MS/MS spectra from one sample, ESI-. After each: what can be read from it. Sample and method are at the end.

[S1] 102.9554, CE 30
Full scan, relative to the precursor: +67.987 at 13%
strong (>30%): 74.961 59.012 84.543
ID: Likely inorganic or metal-containing ion. This scan alone may not settle the call. Retention time: 94 s.

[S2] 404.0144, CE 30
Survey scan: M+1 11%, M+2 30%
strong (>30%): 346.054 [C10H13N5O7P- (loss of ClNa)] 78.957
medium (5-30%): 158.925 [CHClO5P-] 96.968 111.019 [C4H3N2O2-] 211.002 347.058 134.046 [C5H4N5-] 272.958
weak (<5%): 384.985 368.041 192.990 305.020 128.034 150.979 323.030 290.968 385.991
ID: Ion formula probably C10H13ClN5NaO7P-. This ion alone may not settle the call. Retention time: 95 s.

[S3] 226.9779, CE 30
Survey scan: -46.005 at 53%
strong (>30%): 112.985 [C2F3O2-] 68.994 [CF3-]
medium (5-30%): 166.996
weak (<5%): 167.999 92.927 78.957 94.924 142.991 113.987 163.000 74.023 130.968
ID: Ion formula probably C4HF6O4-. Retention time: 95 s.

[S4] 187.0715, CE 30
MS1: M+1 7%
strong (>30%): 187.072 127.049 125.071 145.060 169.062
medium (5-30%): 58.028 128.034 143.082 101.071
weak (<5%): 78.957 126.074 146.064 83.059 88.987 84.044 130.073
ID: Neutral losses: C2H2O to 145.060, CO2 to 143.082, C2H4O2 to 127.049, C5H7NO3 to 58.028. No formula scored well. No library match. Retention time: 95 s.

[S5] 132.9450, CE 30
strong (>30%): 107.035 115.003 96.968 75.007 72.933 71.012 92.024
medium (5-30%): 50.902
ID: Neutral losses: HCl to 96.968. No formula scored well. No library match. Retention time: 96 s.

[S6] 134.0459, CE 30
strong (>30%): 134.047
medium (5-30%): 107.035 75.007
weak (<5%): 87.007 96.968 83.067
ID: Neutral losses: HCN to 107.035. No formula scored well. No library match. Retention time: 97 s.

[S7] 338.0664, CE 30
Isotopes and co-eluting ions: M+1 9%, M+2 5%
strong (>30%): 128.034 [C5H6NO3-] 143.045 [C5H7N2O3-] 272.087 [C10H14N3O6- (loss of H2O2S)] 181.061 [C8H9N2O3-] 145.062 [C5H9N2O3-]
medium (5-30%): 199.073 256.094 74.023 [C2H4NO2-] 254.078 212.102 [C9H14N3O3-] 210.089 123.055 [C6H7N2O-] 179.045 [C8H7N2O3-] 86.024 [C3H4NO2-] 274.104 155.081 [C7H11N2O2-] 71.012 167.045 [C7H7N2O3-] 146.044 [C5H8NO4-] 338.068 209.022 [C5H9N2O5S-] 141.066 [C6H9N2O2-] 127.051 [C5H7N2O2-] 185.055 [C7H9N2O4-] 194.093 263.035
weak (<5%): 96.968 273.091 88.039 [C3H6NO2-] 241.012 [C5H9N2O7S- (loss of C5H7NO)] 320.055 101.071 197.056 96.044 112.040 129.038
ID: Likely NC(CCC(=O)NC(CS(=O)O)C(=O)NCC(=O)O)C(=O)O or a close isomer (C10H17N3O8S, [M-H]-). Class: Carboxylic acids and derivatives. Retention time: 98 s.
Ranked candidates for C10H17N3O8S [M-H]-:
NC(CCC(=O)NC(CS(=O)O)C(=O)NCC(=O)O)C(=O)O (0.70)
something else (0.30)

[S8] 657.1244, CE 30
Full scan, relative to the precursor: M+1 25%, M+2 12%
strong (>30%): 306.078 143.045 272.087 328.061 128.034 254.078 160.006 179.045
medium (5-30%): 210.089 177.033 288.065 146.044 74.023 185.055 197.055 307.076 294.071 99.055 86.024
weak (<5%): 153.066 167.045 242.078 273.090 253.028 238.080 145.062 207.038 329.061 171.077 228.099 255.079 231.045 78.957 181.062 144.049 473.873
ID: Possibly a dimer of the ion at 328.061. No formula scored well. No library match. Retention time: 99 s.

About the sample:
Sample origin: Homo sapiens
Acquired on: Agilent 6545 QTOF
Genotype: KDM2B knockdown (shKDM2B)
Extract: 80% methanol
Material: breast cancer cells
Strain: MDA-MB-231
Run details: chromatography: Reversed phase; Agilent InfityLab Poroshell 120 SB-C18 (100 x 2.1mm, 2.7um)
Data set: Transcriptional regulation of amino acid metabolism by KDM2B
